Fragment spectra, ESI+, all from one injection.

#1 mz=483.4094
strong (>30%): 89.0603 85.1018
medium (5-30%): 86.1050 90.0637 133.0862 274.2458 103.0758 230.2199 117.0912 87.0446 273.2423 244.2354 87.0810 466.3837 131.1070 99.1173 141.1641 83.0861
Best ion formula, uncertain: C25H56NO7+. What was isolated is the M+1 isotope of that ion. It comes off at 652 s.

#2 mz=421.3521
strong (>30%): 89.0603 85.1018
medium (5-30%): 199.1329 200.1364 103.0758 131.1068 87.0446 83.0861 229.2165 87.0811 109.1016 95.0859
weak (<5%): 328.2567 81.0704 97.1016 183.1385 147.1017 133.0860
Best ion formula, uncertain: C23H49O6+. Another ion of the same compound would help confirm this. It comes off at 655 s.
Fragment ions: 81.0704 C6H9+ | 83.0861 C6H11+ | 85.1018 C6H13+ | 87.0446 C4H7O2+ | 87.0811 C5H11O+ | 95.0859 C7H11+ | 103.0758 C5H11O2+ | 109.1016 C8H13+ | 131.1068 C7H15O2+ | 199.1329 C11H19O3+ | 229.2165 C14H29O2+

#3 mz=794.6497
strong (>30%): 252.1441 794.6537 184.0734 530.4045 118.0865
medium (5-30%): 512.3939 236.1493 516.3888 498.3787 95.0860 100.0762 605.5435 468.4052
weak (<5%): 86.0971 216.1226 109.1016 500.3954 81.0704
Fragments with one fitting formula: 118.0865 C5H12NO2+, 100.0762 C5H10NO+, 95.0860 C7H11+. It comes off at 658 s.

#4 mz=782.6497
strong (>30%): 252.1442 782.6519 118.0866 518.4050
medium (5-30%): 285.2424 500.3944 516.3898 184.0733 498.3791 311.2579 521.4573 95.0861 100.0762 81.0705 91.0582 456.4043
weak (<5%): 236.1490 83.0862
Best ion formula, uncertain: C46H88NO8+. It comes off at 658 s.
Fragment ions: 81.0705 C6H9+ | 83.0862 C6H11+ | 95.0861 C7H11+ | 100.0762 C5H10NO+ | 118.0866 C5H12NO2+ | 184.0733 C9H12O4+• | 236.1490 C10H22NO5+ | 252.1442 C10H22NO6+ | 285.2424 C17H33O3+ | 311.2579 C19H35O3+ | 456.4043 C27H54NO4+ | 498.3791 C28H52NO6+ | 500.3944 C28H54NO6+ | 516.3898 C28H54NO7+ | 518.4050 C28H56NO7+ | 521.4573 C33H61O4+ | 782.6519 precursor

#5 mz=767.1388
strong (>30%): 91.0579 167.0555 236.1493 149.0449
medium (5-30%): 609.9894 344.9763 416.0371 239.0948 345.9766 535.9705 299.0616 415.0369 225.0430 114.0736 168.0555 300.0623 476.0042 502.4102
Fragments with one fitting formula: 168.0555 C10H6N3+, 149.0449 C5H9O5+. It comes off at 662 s.

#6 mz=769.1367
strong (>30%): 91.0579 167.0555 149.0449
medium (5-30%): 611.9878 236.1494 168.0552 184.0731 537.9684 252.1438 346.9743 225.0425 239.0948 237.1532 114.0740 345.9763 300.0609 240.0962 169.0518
Fragments with one fitting formula: 149.0449 C5H9O5+. It comes off at 664 s.

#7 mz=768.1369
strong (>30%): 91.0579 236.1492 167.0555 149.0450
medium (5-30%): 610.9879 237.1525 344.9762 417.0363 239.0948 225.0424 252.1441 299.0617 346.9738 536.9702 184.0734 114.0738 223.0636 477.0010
Fragments with one fitting formula: 149.0450 C5H9O5+. It comes off at 664 s.

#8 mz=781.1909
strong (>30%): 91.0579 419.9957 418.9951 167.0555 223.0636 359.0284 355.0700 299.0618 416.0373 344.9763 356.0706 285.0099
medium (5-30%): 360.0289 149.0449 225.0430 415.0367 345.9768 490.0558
Fragments with one fitting formula: 149.0449 C5H9O5+. It comes off at 665 s.

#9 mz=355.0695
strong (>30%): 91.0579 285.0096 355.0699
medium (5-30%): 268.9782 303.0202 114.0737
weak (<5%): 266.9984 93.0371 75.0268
Reads as siloxane background ion. It comes off at 666 s.

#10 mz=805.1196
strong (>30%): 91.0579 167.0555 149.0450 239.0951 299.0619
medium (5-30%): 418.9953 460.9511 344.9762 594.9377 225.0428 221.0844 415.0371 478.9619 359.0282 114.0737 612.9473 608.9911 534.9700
Reads as siloxane background ion. It comes off at 669 s.

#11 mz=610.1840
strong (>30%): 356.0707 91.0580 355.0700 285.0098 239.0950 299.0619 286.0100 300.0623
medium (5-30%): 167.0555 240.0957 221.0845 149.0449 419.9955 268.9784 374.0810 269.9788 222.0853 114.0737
Reads as siloxane background ion. This scan alone may not settle the call. It comes off at 670 s.

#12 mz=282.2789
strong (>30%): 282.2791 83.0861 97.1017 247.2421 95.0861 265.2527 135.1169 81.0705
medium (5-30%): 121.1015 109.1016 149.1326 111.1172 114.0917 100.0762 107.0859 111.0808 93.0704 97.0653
Tentatively the lipid FA 18:1 amide (C18H35NO, [M+H]+). It comes off at 671 s.
Fragment ions: 81.0705 C6H9+ | 83.0861 C6H11+ | 93.0704 C7H9+ | 95.0861 C7H11+ | 97.0653 C6H9O+ | 97.1017 C7H13+ | 100.0762 C5H10NO+ | 107.0859 C8H11+ | 109.1016 C8H13+ | 111.0808 C7H11O+ | 111.1172 C8H15+ | 114.0917 C6H12NO+ | 121.1015 C9H13+ | 135.1169 C10H15+ | 149.1326 C11H17+ | 247.2421 C18H31+ (H2O + NH3 lost) | 265.2527 C18H33O+ (NH3 lost) | 282.2791 precursor

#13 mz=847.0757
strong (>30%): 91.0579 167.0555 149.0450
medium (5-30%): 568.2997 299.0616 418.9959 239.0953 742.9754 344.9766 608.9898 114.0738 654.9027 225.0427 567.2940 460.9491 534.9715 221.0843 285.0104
Reads as siloxane background ion. It comes off at 672 s.

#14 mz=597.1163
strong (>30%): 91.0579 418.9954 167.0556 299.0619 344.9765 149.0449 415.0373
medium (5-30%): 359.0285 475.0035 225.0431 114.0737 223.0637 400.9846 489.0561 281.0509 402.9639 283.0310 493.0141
Reads as siloxane background ion. It comes off at 673 s.

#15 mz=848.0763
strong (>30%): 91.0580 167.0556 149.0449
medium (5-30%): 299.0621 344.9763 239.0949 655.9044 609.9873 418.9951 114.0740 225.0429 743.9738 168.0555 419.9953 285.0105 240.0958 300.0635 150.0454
Fragments with one fitting formula: 168.0555 C10H6N3+, 149.0449 C5H9O5+. It comes off at 675 s.

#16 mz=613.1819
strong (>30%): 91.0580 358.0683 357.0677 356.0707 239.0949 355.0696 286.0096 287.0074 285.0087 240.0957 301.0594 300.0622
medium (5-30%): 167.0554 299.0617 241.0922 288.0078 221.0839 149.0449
Fragments with one fitting formula: 149.0449 C5H9O5+. It comes off at 676 s.

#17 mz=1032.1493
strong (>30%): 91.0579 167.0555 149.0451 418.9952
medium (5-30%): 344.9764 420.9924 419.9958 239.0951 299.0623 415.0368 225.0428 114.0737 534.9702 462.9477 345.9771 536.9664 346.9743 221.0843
Reads as siloxane background ion. It comes off at 677 s.

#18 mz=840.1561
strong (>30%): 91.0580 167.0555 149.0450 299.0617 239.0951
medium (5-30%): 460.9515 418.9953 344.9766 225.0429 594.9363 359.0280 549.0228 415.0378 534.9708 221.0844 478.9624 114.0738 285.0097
Reads as siloxane background ion. It comes off at 679 s.

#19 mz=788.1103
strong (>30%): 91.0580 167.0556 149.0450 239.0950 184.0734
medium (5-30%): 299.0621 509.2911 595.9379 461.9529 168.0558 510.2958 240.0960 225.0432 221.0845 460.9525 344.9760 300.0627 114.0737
Fragments with one fitting formula: 168.0558 C10H6N3+, 149.0450 C5H9O5+. It comes off at 682 s.

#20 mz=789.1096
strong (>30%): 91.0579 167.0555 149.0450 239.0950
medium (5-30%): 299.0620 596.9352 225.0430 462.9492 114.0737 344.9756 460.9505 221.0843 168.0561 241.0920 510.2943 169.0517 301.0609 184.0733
Fragments with one fitting formula: 169.0517 C9H5N4+, 149.0450 C5H9O5+. It comes off at 682 s.

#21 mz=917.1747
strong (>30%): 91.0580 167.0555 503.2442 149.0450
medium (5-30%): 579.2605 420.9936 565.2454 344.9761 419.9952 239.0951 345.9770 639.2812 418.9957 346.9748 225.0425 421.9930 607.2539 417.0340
Fragments with one fitting formula: 149.0450 C5H9O5+. It comes off at 683 s.

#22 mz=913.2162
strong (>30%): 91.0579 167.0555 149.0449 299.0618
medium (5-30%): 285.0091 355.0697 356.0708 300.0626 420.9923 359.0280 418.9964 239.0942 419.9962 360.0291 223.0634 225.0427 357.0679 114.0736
Fragments with one fitting formula: 149.0449 C5H9O5+. It comes off at 687 s.

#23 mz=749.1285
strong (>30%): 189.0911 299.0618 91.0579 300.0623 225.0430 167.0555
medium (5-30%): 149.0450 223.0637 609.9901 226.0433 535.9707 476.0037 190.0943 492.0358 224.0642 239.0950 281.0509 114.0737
Fragments with one fitting formula: 149.0450 C5H9O5+. It comes off at 689 s.

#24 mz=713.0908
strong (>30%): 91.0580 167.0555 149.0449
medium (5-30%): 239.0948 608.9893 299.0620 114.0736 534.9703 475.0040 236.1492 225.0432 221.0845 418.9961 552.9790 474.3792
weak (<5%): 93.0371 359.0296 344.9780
Reads as siloxane background ion. It comes off at 689 s.

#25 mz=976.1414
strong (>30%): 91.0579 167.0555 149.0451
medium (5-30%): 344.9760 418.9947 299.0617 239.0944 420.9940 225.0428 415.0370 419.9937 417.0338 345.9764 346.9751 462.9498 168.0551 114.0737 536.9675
Fragments with one fitting formula: 149.0451 C5H9O5+. It comes off at 690 s.

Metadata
Source given for the study: environmental samples
Acquired on: Q Exactive
Preparation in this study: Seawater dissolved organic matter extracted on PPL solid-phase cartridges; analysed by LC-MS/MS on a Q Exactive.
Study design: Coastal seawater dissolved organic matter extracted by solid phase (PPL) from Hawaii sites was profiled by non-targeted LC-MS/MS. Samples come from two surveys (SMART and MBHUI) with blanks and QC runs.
Sample: setting: coastal survey (SMART); extract: PPL solid phase extraction; material: seawater dissolved organic matter (PPL extract)
Project: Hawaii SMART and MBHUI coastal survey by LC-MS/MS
